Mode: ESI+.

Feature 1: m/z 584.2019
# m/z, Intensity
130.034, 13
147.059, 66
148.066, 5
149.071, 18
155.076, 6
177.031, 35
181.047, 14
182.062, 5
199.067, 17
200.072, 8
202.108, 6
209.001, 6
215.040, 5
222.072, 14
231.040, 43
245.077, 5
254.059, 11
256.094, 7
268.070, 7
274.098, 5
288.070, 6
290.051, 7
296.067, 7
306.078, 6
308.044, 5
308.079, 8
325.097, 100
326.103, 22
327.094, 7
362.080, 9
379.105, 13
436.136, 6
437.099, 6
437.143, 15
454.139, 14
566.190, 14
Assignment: Ion formula probably C21H38N5O10S2+. Elutes at 163 s.
Peak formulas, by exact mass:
  147.059 = C5H11N2OS+
  149.071 = C8H9N2O+
  209.001 = C8H5N2O3S+
  362.080 = C8H20N5O7S2+
  566.190 = C21H36N5O9S2+ loss of H2O

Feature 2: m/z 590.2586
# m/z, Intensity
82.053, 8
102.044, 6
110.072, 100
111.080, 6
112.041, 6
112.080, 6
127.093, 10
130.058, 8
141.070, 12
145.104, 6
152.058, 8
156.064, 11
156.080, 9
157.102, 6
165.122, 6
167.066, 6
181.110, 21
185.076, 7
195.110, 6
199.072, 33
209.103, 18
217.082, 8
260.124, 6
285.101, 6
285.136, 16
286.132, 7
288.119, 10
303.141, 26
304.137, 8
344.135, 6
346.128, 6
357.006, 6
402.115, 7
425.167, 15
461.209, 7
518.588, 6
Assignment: Fragments with one fitting formula: 165.122 C6H17N2O3+, 156.080 C11H10N+, 141.070 C11H9+. Elutes at 186 s.

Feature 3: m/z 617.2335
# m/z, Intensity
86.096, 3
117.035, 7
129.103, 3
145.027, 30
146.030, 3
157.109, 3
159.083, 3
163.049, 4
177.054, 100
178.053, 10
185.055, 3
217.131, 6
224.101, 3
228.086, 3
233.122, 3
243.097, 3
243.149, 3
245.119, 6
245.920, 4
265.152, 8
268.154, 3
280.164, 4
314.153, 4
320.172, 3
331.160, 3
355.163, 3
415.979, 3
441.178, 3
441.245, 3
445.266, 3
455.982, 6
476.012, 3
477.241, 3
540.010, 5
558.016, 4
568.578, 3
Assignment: Ion formula probably C30H37N2O12+. A better scan would help confirm this. Elutes at 230 s.
Peak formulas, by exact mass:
  177.054 = C10H9O3+
  314.153 = C22H20NO+

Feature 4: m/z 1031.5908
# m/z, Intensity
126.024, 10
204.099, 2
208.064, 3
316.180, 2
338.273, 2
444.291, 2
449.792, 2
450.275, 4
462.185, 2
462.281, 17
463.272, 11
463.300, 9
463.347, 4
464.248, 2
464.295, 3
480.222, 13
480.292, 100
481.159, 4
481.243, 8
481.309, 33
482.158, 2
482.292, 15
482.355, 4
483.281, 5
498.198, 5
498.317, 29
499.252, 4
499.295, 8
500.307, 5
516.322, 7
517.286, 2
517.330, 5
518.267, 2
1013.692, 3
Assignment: Ion formula probably C52H91N2O14S2+. Elutes at 256 s.
Peak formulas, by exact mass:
  126.024 = C5H6N2S+•

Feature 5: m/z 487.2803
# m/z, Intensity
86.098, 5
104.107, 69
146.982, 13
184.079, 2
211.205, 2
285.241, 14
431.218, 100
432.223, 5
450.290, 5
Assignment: Mass differences fit C4H8 to 431.218. Fragments with one fitting formula: 104.107 C5H14NO+. Often a marker: 104.107 (choline); isomers are possible. Elutes at 365 s.

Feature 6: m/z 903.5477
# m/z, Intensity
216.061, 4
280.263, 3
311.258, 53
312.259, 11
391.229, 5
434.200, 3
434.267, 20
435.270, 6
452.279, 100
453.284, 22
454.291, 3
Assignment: Ion formula probably C42H85N2O14P2+. Elutes at 370 s.
Peak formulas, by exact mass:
  311.258 = C19H35O3+

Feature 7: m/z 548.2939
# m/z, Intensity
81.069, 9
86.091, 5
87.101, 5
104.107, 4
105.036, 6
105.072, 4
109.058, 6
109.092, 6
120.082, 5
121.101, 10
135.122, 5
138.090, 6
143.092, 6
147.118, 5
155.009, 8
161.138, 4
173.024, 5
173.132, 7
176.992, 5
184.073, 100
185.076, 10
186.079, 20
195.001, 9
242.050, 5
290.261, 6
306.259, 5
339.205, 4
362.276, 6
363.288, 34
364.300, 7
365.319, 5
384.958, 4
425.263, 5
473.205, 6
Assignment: Fragments with one fitting formula: 173.132 C13H17+, 147.118 C11H15+, 143.092 C5H11N4O+, 121.101 C9H13+. Elutes at 381 s.

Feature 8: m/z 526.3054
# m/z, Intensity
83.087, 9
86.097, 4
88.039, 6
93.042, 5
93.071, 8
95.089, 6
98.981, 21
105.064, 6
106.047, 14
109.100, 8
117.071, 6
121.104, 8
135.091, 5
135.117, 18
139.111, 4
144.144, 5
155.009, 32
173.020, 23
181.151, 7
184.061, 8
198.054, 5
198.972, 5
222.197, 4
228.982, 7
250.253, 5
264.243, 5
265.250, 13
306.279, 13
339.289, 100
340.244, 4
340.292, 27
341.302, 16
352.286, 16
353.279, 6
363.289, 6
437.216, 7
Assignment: Fragments with one fitting formula: 135.117 C10H15+, 135.091 C8H11N2+, 117.071 C9H9+, 93.071 C7H9+, 88.039 C3H6NO2+. Elutes at 391 s.

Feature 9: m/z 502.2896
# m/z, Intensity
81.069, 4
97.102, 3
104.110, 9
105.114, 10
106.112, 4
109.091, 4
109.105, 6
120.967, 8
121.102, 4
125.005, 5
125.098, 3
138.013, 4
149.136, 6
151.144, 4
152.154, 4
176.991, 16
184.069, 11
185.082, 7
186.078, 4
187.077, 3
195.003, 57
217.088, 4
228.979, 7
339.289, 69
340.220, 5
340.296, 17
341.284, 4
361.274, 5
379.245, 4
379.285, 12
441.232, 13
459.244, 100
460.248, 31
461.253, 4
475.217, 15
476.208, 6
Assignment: Composition C23H46NNaO7P+; not identified further. Elutes at 405 s.
Peak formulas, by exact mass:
  176.991 = C3H7NaO5P+
  185.082 = C9H13O4+
  195.003 = C3H9NaO6P+

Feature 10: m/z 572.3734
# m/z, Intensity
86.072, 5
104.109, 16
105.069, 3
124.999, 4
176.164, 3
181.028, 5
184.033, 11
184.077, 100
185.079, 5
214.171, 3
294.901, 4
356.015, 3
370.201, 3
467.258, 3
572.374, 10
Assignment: Ion formula probably C30H55NO7P+. A better scan would help confirm this. Elutes at 413 s.

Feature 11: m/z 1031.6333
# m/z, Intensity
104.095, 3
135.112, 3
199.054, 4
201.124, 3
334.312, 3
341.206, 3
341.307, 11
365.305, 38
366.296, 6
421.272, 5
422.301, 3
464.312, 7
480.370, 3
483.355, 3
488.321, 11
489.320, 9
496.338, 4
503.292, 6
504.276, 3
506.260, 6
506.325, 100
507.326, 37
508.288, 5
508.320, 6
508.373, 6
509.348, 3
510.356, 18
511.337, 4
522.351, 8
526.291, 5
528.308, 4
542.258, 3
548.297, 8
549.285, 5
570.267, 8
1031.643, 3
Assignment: Ion formula probably C47H98N2NaO16P2+. This ion alone may not settle the call. Elutes at 418 s.
Peak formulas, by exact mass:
  366.296 = C20H41NNaO3+

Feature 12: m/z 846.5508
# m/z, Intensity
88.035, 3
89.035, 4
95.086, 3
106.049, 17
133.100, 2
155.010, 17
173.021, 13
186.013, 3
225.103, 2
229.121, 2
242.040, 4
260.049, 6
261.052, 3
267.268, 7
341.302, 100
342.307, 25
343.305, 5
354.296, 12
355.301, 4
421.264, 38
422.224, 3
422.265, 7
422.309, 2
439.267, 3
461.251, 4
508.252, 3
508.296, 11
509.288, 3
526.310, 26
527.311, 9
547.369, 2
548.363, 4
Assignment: Tentatively the lipid PS 38:3;O2 (C44H80NO12P, [M+H]+). Elutes at 420 s.
Peak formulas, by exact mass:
  106.049 = C3H8NO3+
  155.010 = C3H8O5P+
  173.021 = C3H10O6P+
  267.268 = C18H35O+
  341.302 = C21H41O3+
  508.296 = C28H45O6P+•
  526.310 = C24H49NO9P+

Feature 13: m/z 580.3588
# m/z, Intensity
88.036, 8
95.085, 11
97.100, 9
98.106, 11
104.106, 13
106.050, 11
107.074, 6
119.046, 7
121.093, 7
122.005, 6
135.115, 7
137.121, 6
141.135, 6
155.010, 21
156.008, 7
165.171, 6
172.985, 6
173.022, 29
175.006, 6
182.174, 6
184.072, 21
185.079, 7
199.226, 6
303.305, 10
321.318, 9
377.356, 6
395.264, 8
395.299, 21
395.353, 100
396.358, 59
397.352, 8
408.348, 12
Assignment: Ion C28H55NO9P+, likely [M+H]+ of C28H54NO9P; structure open. Elutes at 467 s.
Peak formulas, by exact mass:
  95.085 = C7H11+
  97.100 = C7H13+
  104.106 = C5H14NO+
  106.050 = C3H8NO3+
  155.010 = C3H8O5P+
  172.985 = C2H6O7P+
  185.079 = C9H13O4+
  303.305 = C22H39+
  395.353 = C25H47O3+ loss of C3H8NO6P
  408.348 = C25H46NO3+ loss of C3H9O6P

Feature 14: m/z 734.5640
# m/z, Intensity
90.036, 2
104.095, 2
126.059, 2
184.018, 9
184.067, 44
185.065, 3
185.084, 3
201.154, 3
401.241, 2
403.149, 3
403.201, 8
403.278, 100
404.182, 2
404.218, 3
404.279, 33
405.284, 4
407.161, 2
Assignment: Ion formula probably C40H81NO8P+. Elutes at 485 s.

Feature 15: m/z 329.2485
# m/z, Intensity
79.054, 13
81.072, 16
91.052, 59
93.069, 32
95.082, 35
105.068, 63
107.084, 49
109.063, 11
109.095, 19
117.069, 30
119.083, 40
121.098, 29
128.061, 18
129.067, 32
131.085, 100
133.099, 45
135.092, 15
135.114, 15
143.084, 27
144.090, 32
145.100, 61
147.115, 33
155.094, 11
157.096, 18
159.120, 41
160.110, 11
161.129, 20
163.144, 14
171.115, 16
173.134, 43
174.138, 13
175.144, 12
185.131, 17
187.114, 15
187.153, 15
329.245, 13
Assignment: Ion formula probably C22H33O2+. A better scan would help confirm this. Some main peaks are unassigned, so the spectrum may be mixed. Elutes at 485 s.

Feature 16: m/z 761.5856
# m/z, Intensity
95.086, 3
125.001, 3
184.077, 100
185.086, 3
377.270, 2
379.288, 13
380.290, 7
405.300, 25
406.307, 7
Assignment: Likely the lipid PC 34:1 (C42H82NO8P, [M+H]+). The selected precursor is its M+1 isotope peak. Elutes at 503 s.

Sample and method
Species: Mus musculus
Mass spectrometer: maXis
Sample: extract: methanol-water (7:3); method: C18 reverse phase, ESI positive, maXis Impact HD; treatment: vehicle gavage; health: healthy; background: antibiotic treated (ampicillin, vancomycin, neomycin, metronidazole); material: colon
Data set: Antibiotic Mice All Tissue
Keywords: Antibiotics, Bile Acids, Mice tissue
